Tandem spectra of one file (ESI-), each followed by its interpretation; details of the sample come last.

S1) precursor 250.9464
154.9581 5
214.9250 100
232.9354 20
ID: Likely inorganic or metal-containing ion. Confidence 0.80. Observed at 22.7 min. Energy setting: 35.

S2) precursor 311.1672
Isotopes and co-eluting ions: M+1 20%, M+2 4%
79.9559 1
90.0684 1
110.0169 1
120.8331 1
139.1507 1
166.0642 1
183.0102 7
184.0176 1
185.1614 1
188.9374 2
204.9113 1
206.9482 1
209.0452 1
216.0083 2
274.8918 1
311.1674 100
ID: Likely formula C17H28O3S ([M-H]-, ion C17H27O3S-). Observed at 23.1 min. Energy setting: 35.

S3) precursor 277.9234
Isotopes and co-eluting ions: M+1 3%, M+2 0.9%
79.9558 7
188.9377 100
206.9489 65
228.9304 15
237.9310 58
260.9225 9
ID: Likely inorganic or metal-containing ion. Confidence 0.80. Observed at 23.2 min. Energy setting: 35.

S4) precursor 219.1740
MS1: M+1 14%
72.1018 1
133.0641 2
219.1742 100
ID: Ion formula probably C15H23O-. A better scan would help confirm this. Observed at 23.2 min. Energy setting: 35.

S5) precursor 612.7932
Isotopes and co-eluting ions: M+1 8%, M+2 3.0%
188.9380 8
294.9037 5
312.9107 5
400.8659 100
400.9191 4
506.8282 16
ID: Likely inorganic or metal-containing ion. Confidence 0.80. Observed at 23.7 min. Energy setting: 35.

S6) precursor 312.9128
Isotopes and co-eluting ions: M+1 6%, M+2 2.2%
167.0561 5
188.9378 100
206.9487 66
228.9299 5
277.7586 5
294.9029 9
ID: Likely inorganic or metal-containing ion. Confidence 0.80. Observed at 24.4 min. Energy setting: 35.

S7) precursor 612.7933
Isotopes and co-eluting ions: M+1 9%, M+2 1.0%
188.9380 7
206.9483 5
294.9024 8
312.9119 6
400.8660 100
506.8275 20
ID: Likely inorganic or metal-containing ion. Confidence 0.80. Observed at 24.4 min. Energy setting: 35.

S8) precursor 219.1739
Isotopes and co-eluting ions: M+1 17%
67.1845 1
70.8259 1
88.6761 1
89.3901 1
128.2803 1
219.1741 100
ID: Ion formula probably C15H23O-. A better scan would help confirm this. Observed at 25.1 min. Energy setting: 35.

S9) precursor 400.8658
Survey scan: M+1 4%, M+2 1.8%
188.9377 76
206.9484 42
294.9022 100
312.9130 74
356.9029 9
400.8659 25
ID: Likely inorganic or metal-containing ion. Confidence 0.80. Observed at 25.2 min. Energy setting: 35.

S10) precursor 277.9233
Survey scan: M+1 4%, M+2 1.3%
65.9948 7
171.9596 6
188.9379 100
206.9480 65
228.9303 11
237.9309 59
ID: Likely inorganic or metal-containing ion. Confidence 0.80. Observed at 25.2 min. Energy setting: 35.

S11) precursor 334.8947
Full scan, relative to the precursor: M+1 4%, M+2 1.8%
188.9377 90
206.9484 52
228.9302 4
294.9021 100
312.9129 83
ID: Likely inorganic or metal-containing ion. Confidence 0.80. Observed at 27.1 min. Energy setting: 35.

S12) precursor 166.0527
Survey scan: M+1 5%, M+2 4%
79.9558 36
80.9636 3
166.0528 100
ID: Likely inorganic or metal-containing ion. A better scan would help confirm this. Confidence 0.78. Observed at 27.4 min. Energy setting: 35.

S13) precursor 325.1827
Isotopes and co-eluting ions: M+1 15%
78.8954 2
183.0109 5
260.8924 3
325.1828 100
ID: Ion formula probably C18H29O3S-. Observed at 27.5 min. Energy setting: 35.

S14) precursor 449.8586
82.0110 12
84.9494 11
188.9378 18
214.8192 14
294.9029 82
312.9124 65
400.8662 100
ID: Likely inorganic or metal-containing ion. Confidence 0.80. Observed at 27.7 min. Energy setting: 35.

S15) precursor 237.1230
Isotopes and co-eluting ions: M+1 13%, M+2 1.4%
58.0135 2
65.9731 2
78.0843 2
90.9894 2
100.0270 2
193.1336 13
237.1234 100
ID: The ion is C12H17N2O3-. A better scan would help confirm this. Confidence 0.97. Observed at 27.7 min. Energy setting: 35.
Annotated peaks: m/z 193.1336 C11H17N2O- loss of CO2 | m/z 237.1234 C12H17N2O3- (precursor)

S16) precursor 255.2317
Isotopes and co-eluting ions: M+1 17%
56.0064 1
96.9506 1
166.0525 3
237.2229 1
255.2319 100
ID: The ion is C16H31O2-. Observed at 27.8 min. Energy setting: 35.

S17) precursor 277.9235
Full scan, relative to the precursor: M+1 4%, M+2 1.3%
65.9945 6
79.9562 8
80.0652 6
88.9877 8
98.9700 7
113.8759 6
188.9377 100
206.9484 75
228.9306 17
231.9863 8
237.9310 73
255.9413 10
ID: Likely inorganic or metal-containing ion. Confidence 0.80. Observed at 27.8 min. Energy setting: 35.

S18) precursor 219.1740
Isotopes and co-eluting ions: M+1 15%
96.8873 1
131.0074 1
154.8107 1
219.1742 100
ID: Ion formula probably C15H23O-. Observed at 27.9 min. Energy setting: 35.

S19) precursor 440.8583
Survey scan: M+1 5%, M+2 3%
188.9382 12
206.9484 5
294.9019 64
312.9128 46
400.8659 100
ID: Likely inorganic or metal-containing ion. Confidence 0.80. Observed at 28.0 min. Energy setting: 35.

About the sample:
Organism: Mus musculus
Acquired on: Thermo Q Exactive Orbitrap
Method: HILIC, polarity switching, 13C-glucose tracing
Material: placenta
Genotype: Akita (diabetic dam)
Sample: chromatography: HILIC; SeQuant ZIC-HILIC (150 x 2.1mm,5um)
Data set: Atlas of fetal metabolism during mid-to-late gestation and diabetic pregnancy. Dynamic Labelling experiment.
